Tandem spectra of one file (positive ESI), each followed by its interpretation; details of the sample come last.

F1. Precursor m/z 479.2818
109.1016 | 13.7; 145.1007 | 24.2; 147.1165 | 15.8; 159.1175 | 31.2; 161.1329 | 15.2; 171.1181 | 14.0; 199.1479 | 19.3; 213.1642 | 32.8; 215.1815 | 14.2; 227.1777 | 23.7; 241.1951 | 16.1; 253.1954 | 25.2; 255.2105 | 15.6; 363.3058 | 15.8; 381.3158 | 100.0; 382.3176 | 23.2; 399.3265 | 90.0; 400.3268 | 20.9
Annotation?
Likely formula C27H46O7S ([M+H-2H2O]+, ion C27H43O5S+). Likely class: Steroids and steroid derivatives. Retention time: 4.7 min.
Peak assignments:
m/z 399.3265 C27H43O2+
m/z 381.3158 C27H41O+
m/z 255.2105 C19H27+
m/z 253.1954 C19H25+
m/z 241.1951 C18H25+
m/z 215.1815 C13H27S+
m/z 213.1642 C16H21+
m/z 199.1479 C15H19+
m/z 161.1329 C12H17+
m/z 159.1175 C12H15+
m/z 147.1165 C11H15+
m/z 145.1007 C11H13+
m/z 109.1016 C8H13+

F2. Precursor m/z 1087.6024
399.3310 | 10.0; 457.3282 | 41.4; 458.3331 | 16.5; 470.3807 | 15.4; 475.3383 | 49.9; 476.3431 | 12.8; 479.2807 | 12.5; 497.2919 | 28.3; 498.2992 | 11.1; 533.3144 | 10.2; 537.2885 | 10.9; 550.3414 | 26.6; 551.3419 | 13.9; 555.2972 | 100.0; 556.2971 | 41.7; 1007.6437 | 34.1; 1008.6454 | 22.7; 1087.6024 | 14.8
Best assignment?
Best ion formula, uncertain: C54H96NaO16S2+. This ion alone may not settle the call. Retention time: 4.7 min.

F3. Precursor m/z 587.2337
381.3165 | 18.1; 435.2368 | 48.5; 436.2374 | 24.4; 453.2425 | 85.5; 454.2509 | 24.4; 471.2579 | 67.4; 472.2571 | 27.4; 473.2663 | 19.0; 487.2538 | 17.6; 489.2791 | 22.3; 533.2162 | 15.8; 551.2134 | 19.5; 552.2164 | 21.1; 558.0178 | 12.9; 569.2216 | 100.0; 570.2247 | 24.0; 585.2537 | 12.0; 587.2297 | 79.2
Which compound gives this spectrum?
Precursor loses H2O to 569.2216, 2 H2O to 551.2134. Retention time: 4.7 min.

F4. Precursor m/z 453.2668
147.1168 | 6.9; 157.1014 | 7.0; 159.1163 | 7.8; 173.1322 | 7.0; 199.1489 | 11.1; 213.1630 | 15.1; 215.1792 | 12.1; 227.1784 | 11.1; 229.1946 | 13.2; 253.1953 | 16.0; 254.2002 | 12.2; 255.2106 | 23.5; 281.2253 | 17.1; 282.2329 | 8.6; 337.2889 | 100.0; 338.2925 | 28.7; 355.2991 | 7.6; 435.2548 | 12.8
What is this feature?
Likely formula C25H44O7S ([M+H-2H2O]+, ion C25H41O5S+). Some main peaks are unassigned, so the spectrum may be mixed. Retention time: 4.8 min.

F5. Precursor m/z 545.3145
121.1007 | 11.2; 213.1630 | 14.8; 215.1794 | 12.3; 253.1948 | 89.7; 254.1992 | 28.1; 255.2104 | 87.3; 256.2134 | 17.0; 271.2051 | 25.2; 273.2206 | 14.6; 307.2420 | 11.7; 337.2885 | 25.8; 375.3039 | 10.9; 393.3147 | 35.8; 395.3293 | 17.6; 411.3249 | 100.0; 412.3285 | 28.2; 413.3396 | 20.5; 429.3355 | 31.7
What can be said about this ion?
Likely formula C28H48O8S ([M+H]+, ion C28H49O8S+). Retention time: 4.8 min.

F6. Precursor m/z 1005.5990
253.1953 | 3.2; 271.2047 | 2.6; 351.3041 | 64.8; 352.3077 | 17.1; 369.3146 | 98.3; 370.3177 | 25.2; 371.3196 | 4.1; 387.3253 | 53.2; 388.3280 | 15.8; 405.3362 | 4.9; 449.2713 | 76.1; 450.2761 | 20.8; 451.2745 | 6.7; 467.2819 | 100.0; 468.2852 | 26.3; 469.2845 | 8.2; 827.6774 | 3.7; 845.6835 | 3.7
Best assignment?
Likely formula C26H46O7S ([2M+H]+, ion C52H93O14S2+). This ion alone may not settle the call. Retention time: 4.9 min.
Peak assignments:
m/z 467.2819 C26H43O5S+
m/z 449.2713 C26H41O4S+
m/z 405.3362 C26H45O3+
m/z 387.3253 C26H43O2+
m/z 369.3146 C26H41O+
m/z 351.3041 C26H39+

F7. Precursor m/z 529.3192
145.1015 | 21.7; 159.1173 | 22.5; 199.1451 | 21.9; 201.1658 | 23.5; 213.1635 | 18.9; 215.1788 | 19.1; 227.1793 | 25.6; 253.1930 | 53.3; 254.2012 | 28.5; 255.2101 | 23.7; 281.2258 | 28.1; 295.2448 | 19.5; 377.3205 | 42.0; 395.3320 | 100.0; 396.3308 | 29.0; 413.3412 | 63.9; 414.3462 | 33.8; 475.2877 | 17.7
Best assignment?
Ion formula C28H49O7S+; adduct and structure open. Retention time: 4.9 min.

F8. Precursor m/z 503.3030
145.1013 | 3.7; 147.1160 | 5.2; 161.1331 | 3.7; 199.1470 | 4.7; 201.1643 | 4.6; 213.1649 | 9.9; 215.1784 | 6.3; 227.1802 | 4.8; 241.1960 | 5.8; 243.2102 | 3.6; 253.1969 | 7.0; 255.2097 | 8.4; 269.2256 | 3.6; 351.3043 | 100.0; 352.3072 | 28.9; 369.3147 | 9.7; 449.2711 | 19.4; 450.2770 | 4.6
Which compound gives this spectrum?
Likely formula C26H46O7S ([M+H]+, ion C26H47O7S+). Some main peaks are unassigned, so the spectrum may be mixed. Retention time: 5.0 min.

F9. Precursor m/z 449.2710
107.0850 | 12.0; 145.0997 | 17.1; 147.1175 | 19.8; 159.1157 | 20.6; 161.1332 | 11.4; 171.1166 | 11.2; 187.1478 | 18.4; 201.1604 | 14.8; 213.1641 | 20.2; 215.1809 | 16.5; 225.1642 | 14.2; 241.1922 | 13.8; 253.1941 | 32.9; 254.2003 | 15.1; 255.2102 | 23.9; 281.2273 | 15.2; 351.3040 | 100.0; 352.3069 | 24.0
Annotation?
Best ion formula, uncertain: C26H41O4S+. Retention time: 5.0 min.
Peak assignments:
m/z 351.3040 C26H39+
m/z 255.2102 C19H27+
m/z 253.1941 C19H25+
m/z 225.1642 C17H21+
m/z 213.1641 C16H21+
m/z 187.1478 C14H19+
m/z 171.1166 C13H15+
m/z 161.1332 C12H17+
m/z 159.1157 C12H15+
m/z 147.1175 C11H15+
m/z 107.0850 C8H11+

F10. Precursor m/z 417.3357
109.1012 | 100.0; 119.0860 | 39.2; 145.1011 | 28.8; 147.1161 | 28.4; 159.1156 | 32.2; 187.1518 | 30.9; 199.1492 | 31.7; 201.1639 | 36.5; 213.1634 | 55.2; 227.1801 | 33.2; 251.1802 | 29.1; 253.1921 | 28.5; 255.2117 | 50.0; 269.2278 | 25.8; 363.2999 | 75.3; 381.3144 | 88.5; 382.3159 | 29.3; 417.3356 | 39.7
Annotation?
Precursor loses 2 H2O to 381.3144. Small ions: 147.1161 C11H15+, 145.1011 C11H13+, 109.1012 C8H13+. Retention time: 5.2 min.

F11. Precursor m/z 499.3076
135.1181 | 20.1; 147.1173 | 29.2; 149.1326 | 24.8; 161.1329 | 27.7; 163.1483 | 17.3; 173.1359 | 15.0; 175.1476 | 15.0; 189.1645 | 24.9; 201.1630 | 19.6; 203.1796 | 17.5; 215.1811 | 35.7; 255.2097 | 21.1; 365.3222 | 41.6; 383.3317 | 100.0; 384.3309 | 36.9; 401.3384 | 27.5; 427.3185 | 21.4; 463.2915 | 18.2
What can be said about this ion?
Ion formula C27H47O6S+; adduct and structure open. Likely class: Steroids and steroid derivatives. Retention time: 5.3 min.
Peak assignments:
m/z 365.3222 C24H45S+
m/z 255.2097 C19H27+
m/z 203.1796 C15H23+
m/z 201.1630 C15H21+
m/z 189.1645 C14H21+
m/z 175.1476 C13H19+
m/z 173.1359 C10H21S+
m/z 163.1483 C12H19+
m/z 161.1329 C12H17+
m/z 149.1326 C11H17+
m/z 147.1173 C11H15+

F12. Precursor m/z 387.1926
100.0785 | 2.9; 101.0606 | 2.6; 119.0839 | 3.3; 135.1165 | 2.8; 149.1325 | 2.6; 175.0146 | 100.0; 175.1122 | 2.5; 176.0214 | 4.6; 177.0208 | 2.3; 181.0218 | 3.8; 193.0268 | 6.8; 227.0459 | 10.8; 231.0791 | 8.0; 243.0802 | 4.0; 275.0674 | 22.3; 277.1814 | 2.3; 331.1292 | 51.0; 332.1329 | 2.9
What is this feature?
Best ion formula, uncertain: C19H32O6P+. Retention time: 5.3 min.
Possible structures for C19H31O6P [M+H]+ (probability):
18% CC(C)(C)c1ccc(OP2(=O)OCC(CO)(CO)CO2)c(C(C)(C)C)c1 (in silico)
82% none of these
Peak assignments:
m/z 331.1292 C15H24O6P+
m/z 275.0674 C11H16O6P+
m/z 227.0459 C10H12O4P+
m/z 175.0146 C6H8O4P+

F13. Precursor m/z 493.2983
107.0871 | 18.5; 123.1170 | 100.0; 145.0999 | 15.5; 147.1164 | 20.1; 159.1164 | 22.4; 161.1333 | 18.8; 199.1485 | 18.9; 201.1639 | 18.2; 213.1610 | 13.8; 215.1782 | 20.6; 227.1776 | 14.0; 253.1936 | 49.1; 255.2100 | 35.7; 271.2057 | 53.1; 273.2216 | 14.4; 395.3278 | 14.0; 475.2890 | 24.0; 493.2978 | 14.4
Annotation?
Best ion formula, uncertain: C28H45O5S+. Retention time: 5.3 min.
Peak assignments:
m/z 493.2978 precursor
m/z 273.2216 C19H29O+
m/z 271.2057 C19H27O+
m/z 255.2100 C19H27+
m/z 215.1782 C16H23+
m/z 201.1639 C15H21+
m/z 199.1485 C15H19+
m/z 159.1164 C12H15+
m/z 147.1164 C11H15+
m/z 123.1170 C9H15+

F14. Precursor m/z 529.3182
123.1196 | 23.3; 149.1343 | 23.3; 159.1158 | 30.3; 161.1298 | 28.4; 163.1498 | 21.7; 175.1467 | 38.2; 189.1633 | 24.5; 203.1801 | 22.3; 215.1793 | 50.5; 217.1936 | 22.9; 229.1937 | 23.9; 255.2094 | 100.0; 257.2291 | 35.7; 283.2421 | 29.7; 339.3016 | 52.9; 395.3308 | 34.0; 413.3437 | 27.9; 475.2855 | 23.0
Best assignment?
Ion formula C28H49O7S+; adduct and structure open. This ion alone may not settle the call. Retention time: 5.4 min.

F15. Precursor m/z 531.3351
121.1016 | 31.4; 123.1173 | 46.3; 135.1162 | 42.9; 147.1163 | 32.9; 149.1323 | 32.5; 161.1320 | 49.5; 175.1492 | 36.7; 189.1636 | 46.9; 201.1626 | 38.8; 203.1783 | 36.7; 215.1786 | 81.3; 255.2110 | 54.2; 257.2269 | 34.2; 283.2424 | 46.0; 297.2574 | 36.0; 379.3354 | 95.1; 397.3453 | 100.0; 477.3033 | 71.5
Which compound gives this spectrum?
Likely formula C28H50O7S ([M+H]+, ion C28H51O7S+). Likely class: Steroids and steroid derivatives. Retention time: 5.4 min.
Peak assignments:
m/z 477.3033 C28H45O4S+
m/z 283.2424 C21H31+
m/z 257.2269 C19H29+
m/z 255.2110 C19H27+
m/z 215.1786 C16H23+
m/z 203.1783 C15H23+
m/z 201.1626 C15H21+
m/z 189.1636 C14H21+
m/z 161.1320 C12H17+
m/z 149.1323 C11H17+
m/z 147.1163 C11H15+
m/z 135.1162 C10H15+
m/z 123.1173 C9H15+
m/z 121.1016 C9H13+

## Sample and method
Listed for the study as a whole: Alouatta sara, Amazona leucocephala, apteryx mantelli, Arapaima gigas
Mass spectrometer: maXis
Method: positive ESI, C18, maXis qTOF
Extract: methanol (100%)
Material: gall bladder
Order: anura
Title: BileAcid - AnimalExtracts 88 positive
Tags: bile acid, animal extract
MassIVE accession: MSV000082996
